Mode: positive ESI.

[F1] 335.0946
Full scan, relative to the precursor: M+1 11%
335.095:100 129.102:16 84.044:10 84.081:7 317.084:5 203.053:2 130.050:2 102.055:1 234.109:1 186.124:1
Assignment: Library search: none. Ranked ion formulas (unconfirmed): C9H15N6O8+ 0.60. The first would be C9H14N6O8 as [M+H]+. Assuming C9H15N6O8+: assigned ions: 317.084 C9H13N6O7+, 130.050 C5H8NO3+, 129.102 C6H13N2O+, 102.055 C4H8NO2+, 84.081 C5H10N+, 84.044 C4H6NO+. Losses from the precursor: H2O to 317.084, C5H8O4 to 203.053. It comes off at 0.7 min. Collision energy 32.

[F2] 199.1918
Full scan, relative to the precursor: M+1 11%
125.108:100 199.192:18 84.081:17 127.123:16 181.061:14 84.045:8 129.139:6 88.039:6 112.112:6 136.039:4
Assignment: Tentatively 3-[4-(3-aminopropylamino)butylamino]propanenitrile, N#CCCNCCCCNCCCN (C10H22N4, [M+H]+). Class: Organonitrogen compounds. (p = 0.59). It comes off at 0.7 min. Collision energy 32.
Annotated peaks: m/z 199.192 C10H23N4+ (precursor); m/z 129.139 C7H17N2+; m/z 127.123 C7H15N2+; m/z 125.108 C7H13N2+; m/z 112.112 C7H14N+; m/z 84.081 C5H10N+
Ranked candidates for C10H22N4 [M+H]+: 3-[4-(3-aminopropylamino)butylamino]propanenitrile, N#CCCNCCCCNCCCN: 59%; other: 41%

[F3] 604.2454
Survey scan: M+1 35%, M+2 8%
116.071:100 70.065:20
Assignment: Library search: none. Ranked ion formulas (unconfirmed): C23H42NO17+ 0.85. Assuming C23H42NO17+: main product ions: 116.071 C5H10NO2+, 70.065 C4H8N+. It comes off at 0.7 min. Collision energy 32.

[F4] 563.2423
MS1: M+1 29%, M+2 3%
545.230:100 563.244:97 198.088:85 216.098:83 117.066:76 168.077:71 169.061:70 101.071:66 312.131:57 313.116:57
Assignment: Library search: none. Formula: undetermined. By mass alone: 169.061 C7H9N2O3+, 168.077 C7H10N3O2+, 117.066 C4H9N2O2+, 101.071 C4H9N2O+. It comes off at 0.8 min. Collision energy 32.

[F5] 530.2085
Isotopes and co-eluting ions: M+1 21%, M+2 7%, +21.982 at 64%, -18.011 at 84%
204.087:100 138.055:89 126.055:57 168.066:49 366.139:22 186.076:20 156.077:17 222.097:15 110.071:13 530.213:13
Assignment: [M+H]+ of C20H35NO15; a weak lead is globo-H, CC(=O)NC1C(O)OC(CO)C(O)C1OC1OC(CO)C(O)C(O)C1OC1OC(C)C(O)C(O)C1O or something close to it. Class: Organooxygen compounds. (p = 0.51). It comes off at 0.7 min. Collision energy 32.
Annotated peaks: m/z 530.213 C20H36NO15+ (precursor); m/z 366.139 C14H24NO10+; m/z 222.097 C8H16NO6+; m/z 204.087 C8H14NO5+; m/z 186.076 C8H12NO4+; m/z 168.066 C8H10NO3+; m/z 138.055 C7H8NO2+; m/z 126.055 C6H8NO2+
Ranked candidates for C20H35NO15 [M+H]+: Glycan Le-X Trisaccharide, CC(=O)NC1C(O)OC(CO)C(OC2OC(CO)C(O)C(O)C2O)C1OC1OC(C)C(O)C(O)C1O: 10%; globo-H, CC(=O)NC1C(O)OC(CO)C(O)C1OC1OC(CO)C(O)C(O)C1OC1OC(C)C(O)C(O)C1O: 7%; Lewis X Trisaccharide, CC(=O)NC(C=O)C(OC1OC(C)C(O)C(O)C1O)C(OC1OC(CO)C(O)C(O)C1O)C(O)CO: 5%; Glycan Le-A Trisaccharide, CC(=O)NC1C(O)OC(CO)C(OC2OC(C)C(O)C(O)C2O)C1OC1OC(CO)C(O)C(O)C1O: 4%; CC(=O)NC(C=O)C(OC1OC(CO)C(O)C(O)C1O)C(OC1OC(C)C(O)C(O)C1O)C(O)CO: 3%; other: 71%

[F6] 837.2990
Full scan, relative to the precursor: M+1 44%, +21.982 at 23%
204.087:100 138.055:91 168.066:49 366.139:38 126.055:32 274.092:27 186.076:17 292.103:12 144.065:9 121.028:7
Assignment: [M+H]+ of C31H52N2O24; a weak lead is beta-GalpNAc-(1->4)-[alpha-Neup5Ac-(2->3)]-Galp-(1->4)-Glcp, CC(=O)NC1C(OC2C(CO)OC(OC3C(CO)OC(O)C(O)C3O)C(O)C2OC2(C(=O)O)CC(O)C(NC(C)=O)C(C(O)C(O)CO)O2)OC(CO)C(O)C1O or something close to it. Class: Organooxygen compounds. (p = 0.52). It comes off at 0.8 min. Collision energy 32.
Annotated peaks: m/z 366.139 C14H24NO10+; m/z 292.103 C11H18NO8+; m/z 274.092 C11H16NO7+; m/z 204.087 C8H14NO5+; m/z 186.076 C8H12NO4+; m/z 168.066 C8H10NO3+; m/z 144.065 C6H10NO3+; m/z 138.055 C7H8NO2+; m/z 126.055 C6H8NO2+; m/z 121.028 C7H5O2+

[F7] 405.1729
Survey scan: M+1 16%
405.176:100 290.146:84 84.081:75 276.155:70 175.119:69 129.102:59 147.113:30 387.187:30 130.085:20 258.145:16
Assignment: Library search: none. Ranked ion formulas (unconfirmed): C14H25N6O8+ 0.86. The first would be C14H24N6O8 as [M+H]+. Assuming C14H25N6O8+: assigned ions: 290.146 C10H20N5O5+, 276.155 C11H22N3O5+, 258.145 C11H20N3O4+, 175.119 C6H15N4O2+, 147.113 C6H15N2O2+, 129.102 C6H13N2O+, 84.081 C5H10N+. It comes off at 0.7 min. Collision energy 32.

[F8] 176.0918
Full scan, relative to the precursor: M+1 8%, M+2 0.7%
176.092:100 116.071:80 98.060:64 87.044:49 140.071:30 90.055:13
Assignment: Likely Spermidic acid, O=C(O)CCCNCCC(=O)O (C7H13NO4, [M+H]+). (p = 0.71). It comes off at 0.7 min. Collision energy 32.
Annotated peaks: m/z 176.092 C7H14NO4+ (precursor); m/z 140.071 C7H10NO2+; m/z 116.071 C5H10NO2+; m/z 98.060 C5H8NO+; m/z 90.055 C3H8NO2+; m/z 87.044 C4H7O2+
Ranked candidates for C7H13NO4 [M+H]+: Spermidic acid, O=C(O)CCCNCCC(=O)O: 71%; other: 29%

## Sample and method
Species: Homo sapiens
Instrument: Thermo Q Exactive HF-X Orbitrap
Preparation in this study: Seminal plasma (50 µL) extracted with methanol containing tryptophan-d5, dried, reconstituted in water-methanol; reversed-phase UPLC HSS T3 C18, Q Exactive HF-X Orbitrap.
Clinical group: low semen quality
Material: seminal plasma
Birth outcome: Live birth
Run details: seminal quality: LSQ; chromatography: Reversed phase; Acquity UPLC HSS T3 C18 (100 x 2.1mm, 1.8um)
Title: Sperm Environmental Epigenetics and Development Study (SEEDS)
